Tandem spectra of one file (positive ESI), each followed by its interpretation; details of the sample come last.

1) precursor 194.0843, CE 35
# dominant (above 50% of base peak)
194.0845 [precursor]
# major (15-50%)
72.0815 [C4H10N+]	123.0112 [C3H7O3S+]	147.0805
# minor (4-15%)
87.0446 [C4H7O2+]	135.0439	141.0215
# trace (below 4%)
71.0735	91.9486	71.8909
Call: Likely formula C7H17NO4S ([M+H-H2O]+, ion C7H16NO3S+). This scan alone may not settle the call. It comes off at 15 s.
Candidates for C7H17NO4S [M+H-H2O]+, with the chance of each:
  3-[2-hydroxypropyl(methyl)amino]propane-1-sulfonic acid, CC(O)CN(C)CCCS(=O)(=O)O (0.32)
  none of these (0.68)

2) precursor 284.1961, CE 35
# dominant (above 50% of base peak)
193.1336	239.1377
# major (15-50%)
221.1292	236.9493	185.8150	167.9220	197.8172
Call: Ion formula probably C14H26N3O3+. This scan alone may not settle the call. It comes off at 15 s.

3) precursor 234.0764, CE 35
# dominant (above 50% of base peak)
144.9929 [C3H6NaO3S+]
# major (15-50%)
234.0765 [precursor]	112.0734 [C4H11NNaO+]
# minor (4-15%)
217.1073	173.0815	155.0705
# trace (below 4%)
193.0952	163.0032	185.9028
Call: [M+Na]+ of C7H17NO4S; best candidate, uncertain: C[N+](C)(CCO)CCCS(=O)(=O)[O-]. Class: Organic sulfonic acids and derivatives. It comes off at 8 s.
Candidates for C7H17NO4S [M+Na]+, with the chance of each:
  C[N+](C)(CCO)CCCS(=O)(=O)[O-] (0.59)
  none of these (0.41)

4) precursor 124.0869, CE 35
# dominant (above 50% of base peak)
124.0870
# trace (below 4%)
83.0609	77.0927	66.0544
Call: Ion formula probably C6H10N3+. It comes off at 22 s.

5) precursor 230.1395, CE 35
# dominant (above 50% of base peak)
230.1399 [precursor]
# minor (4-15%)
148.0867 [C8H10N3+]	124.0870 [C6H10N3+]
# trace (below 4%)
126.9076	107.0607 [C6H7N2+]	58.9480
Call: Composition C12H16N5+; not identified further. This scan alone may not settle the call. It comes off at 22 s.

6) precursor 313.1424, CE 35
# dominant (above 50% of base peak)
91.0547 [C7H7+]
# major (15-50%)
149.0233 [C8H5O3+]
# minor (4-15%)
193.1341
# trace (below 4%)
221.1293	176.1075	91.0321	239.1400
Call: [M+H]+ of C19H20O4; probably Benzyl butyl phthalate, CCCCOC(=O)c1ccccc1C(=O)OCc1ccccc1 or a near isomer. Class: Benzene and substituted derivatives. It comes off at 15 s.
Candidates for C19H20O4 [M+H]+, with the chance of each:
  Benzyl butyl phthalate, CCCCOC(=O)c1ccccc1C(=O)OCc1ccccc1 (0.86)
  none of these (0.14)

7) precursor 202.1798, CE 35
# dominant (above 50% of base peak)
202.1799 [precursor]
# major (15-50%)
102.0917 [C5H12NO+]
# minor (4-15%)
62.0608 [C2H8NO+]	85.0654 [C5H9O+]
# trace (below 4%)
119.8498	104.8867	99.0966	138.0298	60.0166
Call: [M+H]+ of C11H23NO2, probably 4-Hydroxy-1-(2-hydroxyethyl)-2,2,6,6-tetramethylpiperidine, CC1(C)CC(O)CC(C)(C)N1CCO. Class: Piperidines. It comes off at 22 s.
Candidates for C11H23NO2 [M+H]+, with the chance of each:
  4-Hydroxy-1-(2-hydroxyethyl)-2,2,6,6-tetramethylpiperidine, CC1(C)CC(O)CC(C)(C)N1CCO (0.76)
  1-(2-hydroxyethyl)-2,2,5,6-tetramethylpiperidin-4-ol, CC1C(O)CC(C)(C)N(CCO)C1C (0.04)
  1-(2-hydroxyethyl)-2,2,5,5-tetramethylpiperidin-4-ol, CC1(C)CN(CCO)C(C)(C)CC1O (0.04)
  none of these (0.16)

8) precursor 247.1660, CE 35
# dominant (above 50% of base peak)
124.0870 [C6H10N3+]
# minor (4-15%)
148.0870 [C8H10N3+]	165.1137 [C8H13N4+]
# trace (below 4%)
189.1148
Call: Ion formula probably C12H19N6+. It comes off at 12 s.

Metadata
Organism or sample type: Mus musculus
Mass spectrometer: Thermo Q Exactive Orbitrap
Health: diabetic pregnancy (hyperglycemic)
Time: embryonic day 18
Treatment: 13C-glucose infusion of dam for 3 hours
Genotype: Akita diabetic dam
Material: fetal brain
Sample: chromatography: HILIC; SeQuant ZIC-HILIC (150 x 2.1mm,5um)
Study: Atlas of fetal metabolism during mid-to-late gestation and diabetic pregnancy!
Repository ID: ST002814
